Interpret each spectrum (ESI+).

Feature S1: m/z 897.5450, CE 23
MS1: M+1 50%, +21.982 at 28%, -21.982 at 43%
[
283.0187: 100 (C6H13NaO9P+);
897.5429: 96 (precursor);
637.5156: 47;
615.5342: 22 (C40H71O4+);
327.2896: 3;
655.5275: 3;
286.9899: 3
]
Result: C46H83NaO13P+; most likely C46H83O13P as [M+Na]+. No structure assigned. (p = 0.88). Elutes at 407 s.

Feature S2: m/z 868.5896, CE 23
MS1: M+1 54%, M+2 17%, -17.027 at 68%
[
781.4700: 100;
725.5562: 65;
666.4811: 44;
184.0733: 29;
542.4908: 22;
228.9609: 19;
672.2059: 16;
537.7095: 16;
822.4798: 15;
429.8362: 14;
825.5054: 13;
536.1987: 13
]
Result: Ion formula C44H87NO13P+; adduct and structure open. Another ion of the same compound would help confirm this. Elutes at 407 s.

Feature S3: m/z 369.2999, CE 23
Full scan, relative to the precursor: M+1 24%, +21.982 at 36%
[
369.2995: 100 (precursor);
127.1117: 24 (C8H15O+);
57.0699: 12 (C4H9+);
81.0699: 7 (C6H9+);
99.0804: 4 (C6H11O+);
109.1012: 3 (C8H13+);
155.1431: 1 (C10H19O+);
225.1853: 1 (C14H25O2+);
71.0855: 1 (C5H11+);
67.0543: 1;
145.1223: 1
]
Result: Tentative composition C22H41O4+. Elutes at 408 s.

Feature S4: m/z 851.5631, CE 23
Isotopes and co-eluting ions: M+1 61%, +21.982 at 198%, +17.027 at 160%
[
725.5560: 100 (C42H77O9+);
591.5322: 62;
666.4828: 48;
726.5607: 15;
327.2901: 12 (C20H39O3+);
207.9978: 12;
184.0734: 11 (C9H12O4+•);
667.4861: 11;
666.5463: 10;
773.5378: 9;
851.5635: 6 (precursor);
621.9632: 6;
97.9748: 6;
295.1717: 6
]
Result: A weak lead: PI 35:1, C44H83O13P, [M+H]+. Another ion of the same compound would help confirm this. (p = 0.60). Elutes at 408 s.

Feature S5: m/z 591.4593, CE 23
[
591.4595: 100 (precursor);
265.2523: 3 (C18H33O+);
95.0854: 3 (C7H11+);
253.2525: 2 (C17H33O+);
83.0856: 2 (C6H11+);
109.1011: 2 (C8H13+);
97.1012: 2 (C7H13+);
81.0699: 2 (C6H9+);
71.0855: 2 (C5H11+);
135.1169: 1 (C10H15+);
69.0699: 1 (C5H9+);
123.1166: 1 (C9H15+);
85.1012: 1 (C6H13+);
111.1168: 1 (C8H15+)
]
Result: Tentative composition C34H64NaO6+. The spectrum may be mixed. Elutes at 410 s.

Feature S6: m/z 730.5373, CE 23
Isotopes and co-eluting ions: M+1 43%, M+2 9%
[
184.0731: 100 (C5H15NO4P+);
730.5366: 20 (precursor);
712.5630: 2
]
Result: C40H77NO8P+; most likely C40H76NO8P as [M+H]+. No structure assigned. (p = 0.90). Elutes at 413 s.

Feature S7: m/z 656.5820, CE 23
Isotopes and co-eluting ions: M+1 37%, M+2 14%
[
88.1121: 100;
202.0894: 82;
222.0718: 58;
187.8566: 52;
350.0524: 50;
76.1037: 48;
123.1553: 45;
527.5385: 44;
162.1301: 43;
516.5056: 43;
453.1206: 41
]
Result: Tentative composition C39H78NO6+. Much of the strong signal is not assigned to this ion. Elutes at 414 s.

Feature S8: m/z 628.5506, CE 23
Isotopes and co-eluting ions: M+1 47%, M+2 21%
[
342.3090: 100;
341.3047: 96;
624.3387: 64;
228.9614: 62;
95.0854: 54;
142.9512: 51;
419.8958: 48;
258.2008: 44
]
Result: Tentative composition C37H74NO6+. A better scan would help confirm this. Elutes at 414 s.

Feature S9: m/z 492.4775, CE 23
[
264.2685: 100 (C18H34N+);
492.4771: 58 (precursor);
236.2372: 54 (C16H30N+);
282.2789: 14 (C18H36NO+);
474.4683: 10;
254.2480: 10 (C16H32NO+);
228.9659: 6;
462.4656: 5 (C31H60NO+ (loss of CH2O));
202.0894: 5;
252.2686: 4 (C17H34N+);
209.1173: 4;
135.0803: 4;
325.1790: 3;
474.7896: 3
]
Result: A weak lead: Cer 32:1;O2, C32H63NO3, [M+H-H2O]+. (p = 0.60) The spectrum may be mixed. Elutes at 414 s.

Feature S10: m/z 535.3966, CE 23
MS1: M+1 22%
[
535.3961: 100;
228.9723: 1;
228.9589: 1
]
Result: Tentative composition C30H56NaO6+. Another ion of the same compound would help confirm this. Elutes at 415 s.

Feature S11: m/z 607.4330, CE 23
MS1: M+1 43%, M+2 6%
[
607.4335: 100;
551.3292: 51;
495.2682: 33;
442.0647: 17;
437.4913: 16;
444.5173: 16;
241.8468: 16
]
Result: Ion formula C34H64KO6+; adduct and structure open. Another ion of the same compound would help confirm this. Much of the strong signal is not assigned to this ion. Elutes at 415 s.

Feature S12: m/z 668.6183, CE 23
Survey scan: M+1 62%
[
668.6177: 100 (precursor);
283.2630: 25 (C18H35O2+);
311.2943: 23 (C20H39O2+);
544.5024: 3;
146.9816: 1;
545.4523: 1;
284.2660: 1;
228.9610: 1
]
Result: Tentative composition C41H82NO5+. Elutes at 417 s.

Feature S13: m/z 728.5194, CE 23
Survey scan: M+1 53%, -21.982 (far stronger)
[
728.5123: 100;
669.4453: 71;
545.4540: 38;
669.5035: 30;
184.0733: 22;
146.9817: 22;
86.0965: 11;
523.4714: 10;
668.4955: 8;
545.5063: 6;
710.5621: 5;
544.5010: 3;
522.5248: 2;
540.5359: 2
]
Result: Losses from the precursor: C3H9N to 669.4453. Elutes at 417 s.

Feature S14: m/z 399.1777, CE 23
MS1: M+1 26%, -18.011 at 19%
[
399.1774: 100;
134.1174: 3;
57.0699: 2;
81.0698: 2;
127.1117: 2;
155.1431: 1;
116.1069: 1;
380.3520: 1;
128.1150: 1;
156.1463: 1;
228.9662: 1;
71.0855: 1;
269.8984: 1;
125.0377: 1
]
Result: Unknown. Elutes at 418 s.

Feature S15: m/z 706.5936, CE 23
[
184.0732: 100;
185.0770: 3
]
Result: Probably SM 34:0;O2, C39H81N2O6P, as [M+H]+. The selected precursor is its M+1 isotope peak. (p = 0.82) The spectrum may be mixed. Elutes at 418 s.

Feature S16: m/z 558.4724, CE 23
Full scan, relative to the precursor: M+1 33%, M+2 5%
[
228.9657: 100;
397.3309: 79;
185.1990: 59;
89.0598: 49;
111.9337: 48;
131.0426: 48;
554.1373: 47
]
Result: Tentative composition C32H64NO6+. A better scan would help confirm this. Elutes at 419 s.

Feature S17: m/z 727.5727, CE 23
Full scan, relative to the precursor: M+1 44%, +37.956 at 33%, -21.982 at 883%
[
668.4973: 100 (C36H72NNaO6P+ (loss of C3H9N));
727.5707: 79 (precursor);
544.5052: 19 (C34H67NNaO2+);
86.0964: 7 (C5H12N+);
146.9819: 4;
669.4440: 3;
669.5034: 3;
545.4536: 2
]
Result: C39H81N2NaO6P+; most likely C39H81N2O6P as [M+Na]+. No structure assigned. (p = 0.83). Elutes at 419 s.

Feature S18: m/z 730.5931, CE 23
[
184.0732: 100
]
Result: Lipid SM 36:2;O2 (C41H81N2O6P, [M+H]+); chains and positions are not fixed. The selected precursor is its M+1 isotope peak. (p = 0.93) The spectrum may be mixed. Elutes at 419 s.

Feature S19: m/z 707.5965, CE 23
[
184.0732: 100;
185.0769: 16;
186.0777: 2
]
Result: Probably SM 34:0;O2, C39H81N2O6P, as [M+H]+. The selected precursor is its M+2 isotope peak. (p = 0.78) The spectrum may be mixed. Elutes at 419 s.

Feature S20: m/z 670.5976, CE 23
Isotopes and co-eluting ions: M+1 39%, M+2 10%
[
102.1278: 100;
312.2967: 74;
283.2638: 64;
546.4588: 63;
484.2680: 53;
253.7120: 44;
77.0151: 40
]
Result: Tentative composition C40H80NO6+. Elutes at 420 s.

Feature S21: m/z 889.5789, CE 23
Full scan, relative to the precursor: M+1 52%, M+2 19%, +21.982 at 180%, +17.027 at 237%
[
629.5494: 100 (C41H73O4+);
341.3050: 42 (C21H41O3+);
283.0189: 28;
889.5666: 23;
284.0227: 8;
607.5572: 5;
285.0231: 5;
271.2419: 4;
630.5543: 3;
289.2524: 3;
395.3168: 2;
606.5529: 2;
228.9725: 2
]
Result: A weak lead: PI 38:3, C47H85O13P, [M+H]+. (p = 0.63). Elutes at 420 s.

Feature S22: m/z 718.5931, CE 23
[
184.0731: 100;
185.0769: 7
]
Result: Lipid SM 35:1;O2 (C40H81N2O6P, [M+H]+); chains and positions are not fixed. The selected precursor is its M+1 isotope peak. (p = 0.92) The spectrum may be mixed. Elutes at 421 s.

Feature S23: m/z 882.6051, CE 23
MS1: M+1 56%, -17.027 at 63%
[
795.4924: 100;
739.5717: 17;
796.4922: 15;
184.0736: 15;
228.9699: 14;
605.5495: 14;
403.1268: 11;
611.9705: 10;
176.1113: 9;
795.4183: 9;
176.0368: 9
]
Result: Ion formula C45H89NO13P+; adduct and structure open. Another ion of the same compound would help confirm this. Elutes at 422 s.

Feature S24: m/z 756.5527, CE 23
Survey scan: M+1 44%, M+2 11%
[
184.0732: 100 (C5H15NO4P+);
756.5519: 24 (precursor)
]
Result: C42H79NO8P+; most likely C42H78NO8P as [M+H]+. No structure assigned. Likely class: Glycerophospholipids. (p = 0.90). Elutes at 422 s.

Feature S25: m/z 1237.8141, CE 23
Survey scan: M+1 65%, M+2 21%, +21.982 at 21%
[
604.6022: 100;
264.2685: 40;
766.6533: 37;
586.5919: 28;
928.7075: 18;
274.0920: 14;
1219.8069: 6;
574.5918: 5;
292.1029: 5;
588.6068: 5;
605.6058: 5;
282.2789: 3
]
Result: C63H117N2O21+; most likely C63H116N2O21 as [M+H]+. No structure assigned. Much of the strong signal is not assigned to this ion. Elutes at 423 s.

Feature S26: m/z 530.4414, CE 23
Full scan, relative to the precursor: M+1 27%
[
266.1751: 100 (C15H24NO3+);
234.1494: 20 (C14H20NO2+);
498.3939: 15;
228.9653: 9;
510.8561: 6;
177.0130: 5;
273.1039: 5;
83.0071: 5;
381.7813: 5;
461.4091: 5;
420.0124: 5;
147.1227: 5;
220.0385: 5;
58.0524: 5
]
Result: Tentative composition C30H60NO6+. A better scan would help confirm this. (p = 0.82). Elutes at 424 s.

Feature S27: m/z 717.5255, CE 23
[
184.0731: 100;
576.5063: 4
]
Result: Ion formula C39H75NO8P+; adduct and structure open. The selected precursor is its M+1 isotope peak. (p = 0.98) The spectrum may be mixed. Elutes at 424 s.

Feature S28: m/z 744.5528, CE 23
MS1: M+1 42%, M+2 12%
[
184.0731: 100 (C5H15NO4P+);
744.5529: 19 (precursor)
]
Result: C41H79NO8P+; most likely C41H78NO8P as [M+H]+. No structure assigned. A better scan would help confirm this. (p = 0.78). Elutes at 425 s.

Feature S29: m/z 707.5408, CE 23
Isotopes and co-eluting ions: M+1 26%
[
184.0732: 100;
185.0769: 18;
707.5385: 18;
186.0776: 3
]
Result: Probably PC 30:0, C38H76NO8P, as [M+H]+. The selected precursor is its M+1 isotope peak. (p = 0.90). Elutes at 425 s.

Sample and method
Organism: Homo sapiens
Acquired on: Thermo Orbitrap Exploris 240
Run details: treatment: mock infection; strain: HFF-hTERT fibroblasts; material: cultured fibroblast cells; time: 24 hours post infection; infection status: Uninfected; sample source: Primary human fibroblast cells (HFF)
Project: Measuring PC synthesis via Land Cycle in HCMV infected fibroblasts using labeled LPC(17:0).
